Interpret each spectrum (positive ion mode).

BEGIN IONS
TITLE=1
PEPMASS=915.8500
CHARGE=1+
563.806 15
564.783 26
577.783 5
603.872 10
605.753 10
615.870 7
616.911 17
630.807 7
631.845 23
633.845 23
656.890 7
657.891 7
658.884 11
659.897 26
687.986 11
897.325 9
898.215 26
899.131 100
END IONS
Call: Best ion formula, uncertain: C59H112NO5+. What was isolated is the M+1 isotope of that ion. RT 72.8 min.

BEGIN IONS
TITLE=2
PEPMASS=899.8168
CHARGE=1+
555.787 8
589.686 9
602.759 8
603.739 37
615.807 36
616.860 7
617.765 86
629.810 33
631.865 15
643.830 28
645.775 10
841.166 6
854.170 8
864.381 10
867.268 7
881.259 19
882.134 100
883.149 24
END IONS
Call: Best ion formula, uncertain: C57H107N2O5+. This ion alone may not settle the call. RT 71.9 min.

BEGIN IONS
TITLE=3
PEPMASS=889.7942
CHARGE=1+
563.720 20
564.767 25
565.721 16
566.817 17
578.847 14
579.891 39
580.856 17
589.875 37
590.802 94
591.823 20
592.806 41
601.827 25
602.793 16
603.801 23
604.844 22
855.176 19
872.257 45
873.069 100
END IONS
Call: Best ion formula, uncertain: C55H105N2O6+. This ion alone may not settle the call. Some main peaks are unassigned, so the spectrum may be mixed. RT 71.0 min.

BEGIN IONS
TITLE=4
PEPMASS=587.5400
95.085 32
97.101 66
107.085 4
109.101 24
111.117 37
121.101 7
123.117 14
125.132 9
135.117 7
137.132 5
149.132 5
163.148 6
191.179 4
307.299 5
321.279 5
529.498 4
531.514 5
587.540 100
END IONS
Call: Best ion formula, uncertain: C39H71O3+. This ion alone may not settle the call. RT 72.1 min.
Annotated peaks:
  587.540 precursor
  531.514 C36H67O2+ loss of C3H4O
  529.498 C36H65O2+ loss of C3H6O
  321.279 C21H37O2+
  307.299 C21H39O+
  191.179 C14H23+
  163.148 C12H19+
  149.132 C11H17+
  137.132 C10H17+
  135.117 C10H15+
  125.132 C9H17+
  123.117 C9H15+
  121.101 C9H13+
  111.117 C8H15+
  109.101 C8H13+
  107.085 C8H11+
  97.101 C7H13+
  95.085 C7H11+

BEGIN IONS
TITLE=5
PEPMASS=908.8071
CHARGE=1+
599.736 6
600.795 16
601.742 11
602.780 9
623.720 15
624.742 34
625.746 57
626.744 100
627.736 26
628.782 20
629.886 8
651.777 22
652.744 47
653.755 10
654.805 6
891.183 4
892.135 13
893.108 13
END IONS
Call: Best ion formula, uncertain: C57H107NNaO5+. This ion alone may not settle the call. RT 71.8 min.

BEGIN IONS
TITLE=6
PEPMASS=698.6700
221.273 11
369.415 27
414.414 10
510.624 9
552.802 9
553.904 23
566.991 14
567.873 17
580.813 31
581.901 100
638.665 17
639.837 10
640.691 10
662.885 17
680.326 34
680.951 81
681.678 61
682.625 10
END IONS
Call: Reads as inorganic or metal-containing ion. RT 74.2 min.

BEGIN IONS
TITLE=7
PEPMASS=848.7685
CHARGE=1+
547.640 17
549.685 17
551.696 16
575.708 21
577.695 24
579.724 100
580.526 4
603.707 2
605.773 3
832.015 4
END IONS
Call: Best ion formula, uncertain: C53H102NO6+. RT 71.3 min.

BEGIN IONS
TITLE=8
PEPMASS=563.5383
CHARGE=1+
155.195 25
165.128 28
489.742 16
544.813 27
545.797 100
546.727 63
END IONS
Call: Reads as inorganic or metal-containing ion. RT 72.1 min.

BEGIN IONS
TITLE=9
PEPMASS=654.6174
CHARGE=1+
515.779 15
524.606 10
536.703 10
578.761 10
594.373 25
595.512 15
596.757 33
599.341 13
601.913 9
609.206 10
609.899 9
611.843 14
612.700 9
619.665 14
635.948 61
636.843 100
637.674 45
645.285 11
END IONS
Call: Reads as inorganic or metal-containing ion. RT 73.1 min.

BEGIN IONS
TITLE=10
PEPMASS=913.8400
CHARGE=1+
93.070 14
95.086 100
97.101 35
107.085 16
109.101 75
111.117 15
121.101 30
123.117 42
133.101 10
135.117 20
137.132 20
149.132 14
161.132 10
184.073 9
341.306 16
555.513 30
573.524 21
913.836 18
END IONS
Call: Low-mass fragments fit 161.132 C12H17+, 149.132 C11H17+, 137.132 C10H17+, 135.117 C10H15+, 133.101 C10H13+, 123.117 C9H15+, 121.101 C9H13+, 111.117 C8H15+, 109.101 C8H13+, 107.085 C8H11+, 97.101 C7H13+, 95.086 C7H11+, 93.070 C7H9+. RT 72.4 min.

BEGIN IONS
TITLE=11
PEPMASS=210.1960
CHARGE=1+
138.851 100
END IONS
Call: The ion is C12H24N3+. A better scan would help confirm this. Some main peaks are unassigned, so the spectrum may be mixed. RT 69.6 min.

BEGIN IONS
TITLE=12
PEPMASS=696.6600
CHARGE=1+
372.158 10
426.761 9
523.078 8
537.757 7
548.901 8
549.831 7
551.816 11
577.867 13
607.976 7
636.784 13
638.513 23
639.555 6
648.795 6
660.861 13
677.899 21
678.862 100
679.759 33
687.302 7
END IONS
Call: Reads as inorganic or metal-containing ion. RT 73.5 min.

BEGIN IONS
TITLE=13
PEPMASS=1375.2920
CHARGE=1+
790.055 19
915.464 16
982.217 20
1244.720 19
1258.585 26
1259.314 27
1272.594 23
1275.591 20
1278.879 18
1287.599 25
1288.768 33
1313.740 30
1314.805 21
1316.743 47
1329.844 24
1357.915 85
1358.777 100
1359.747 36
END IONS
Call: Best ion formula, uncertain: C94H168NO4+. This ion alone may not settle the call. RT 74.3 min.

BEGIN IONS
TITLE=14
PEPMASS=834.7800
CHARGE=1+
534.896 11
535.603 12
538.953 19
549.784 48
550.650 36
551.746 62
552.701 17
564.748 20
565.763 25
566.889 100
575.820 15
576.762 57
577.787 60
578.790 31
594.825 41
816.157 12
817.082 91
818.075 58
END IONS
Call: Best ion formula, uncertain: C53H102NO5+. What was isolated is the M+2 isotope of that ion. RT 71.7 min.

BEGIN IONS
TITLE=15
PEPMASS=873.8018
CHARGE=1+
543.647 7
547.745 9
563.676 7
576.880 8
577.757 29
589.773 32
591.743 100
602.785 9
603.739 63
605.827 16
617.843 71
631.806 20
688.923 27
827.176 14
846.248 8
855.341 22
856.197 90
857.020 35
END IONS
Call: Best ion formula, uncertain: C55H105N2O5+. This ion alone may not settle the call. RT 71.9 min.

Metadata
Sample origin: Homo sapiens
Mass spectrometer: LTQ Orbitrap Velos
Sample metadata: method: lipidomics LC-MS/MS positive mode, HSS T3 column, LTQ Orbitrap Velos; treatment: icMERS-CoV infection; material: primary human airway epithelial cells; time: 48 h
Project: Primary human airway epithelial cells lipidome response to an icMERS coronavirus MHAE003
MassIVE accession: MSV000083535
